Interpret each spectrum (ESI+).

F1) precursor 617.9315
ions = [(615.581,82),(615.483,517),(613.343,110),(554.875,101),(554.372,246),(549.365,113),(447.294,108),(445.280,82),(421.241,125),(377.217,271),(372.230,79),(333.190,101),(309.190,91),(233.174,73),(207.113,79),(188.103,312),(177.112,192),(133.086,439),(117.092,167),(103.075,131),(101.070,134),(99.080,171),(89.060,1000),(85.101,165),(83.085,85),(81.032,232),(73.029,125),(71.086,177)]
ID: Fragments with one fitting formula: 133.086 C6H13O3+, 117.092 C6H13O2+, 89.060 C4H9O2+, 85.101 C6H13+, 83.085 C6H11+, 73.029 C3H5O2+, 71.086 C5H11+. Elutes at 2217 s.

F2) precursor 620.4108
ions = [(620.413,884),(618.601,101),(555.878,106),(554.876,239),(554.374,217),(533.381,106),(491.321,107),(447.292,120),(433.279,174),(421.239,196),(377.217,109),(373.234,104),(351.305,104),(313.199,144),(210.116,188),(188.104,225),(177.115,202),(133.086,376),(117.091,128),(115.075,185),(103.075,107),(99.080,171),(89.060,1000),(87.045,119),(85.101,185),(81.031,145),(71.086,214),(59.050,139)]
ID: Fragments with one fitting formula: 133.086 C6H13O3+, 115.075 C6H11O2+, 89.060 C4H9O2+, 87.045 C4H7O2+, 85.101 C6H13+, 71.086 C5H11+, 59.050 C3H7O+. Elutes at 2219 s.

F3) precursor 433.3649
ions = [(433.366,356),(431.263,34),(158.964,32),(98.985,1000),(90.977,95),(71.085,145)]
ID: Formula candidates: C26H50NaO3+ 0.10. Fragments with one fitting formula: 71.085 C5H11+. Elutes at 2221 s.

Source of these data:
Organism: Streptomyces
Instrument: maXis
Preparation in this study: Cultures grown in DMBgly, KsB, MM9 or R4 media; extracts analysed by LC-MS/MS on a maXis qTOF.
Study design: Paired omics dataset of Pseudomonas, Streptomyces and Nocardia strains grown in different media, with medium controls and blanks. Metabolites were profiled by LC-MS for molecular networking.
Medium: R4
Strain: DH12
Data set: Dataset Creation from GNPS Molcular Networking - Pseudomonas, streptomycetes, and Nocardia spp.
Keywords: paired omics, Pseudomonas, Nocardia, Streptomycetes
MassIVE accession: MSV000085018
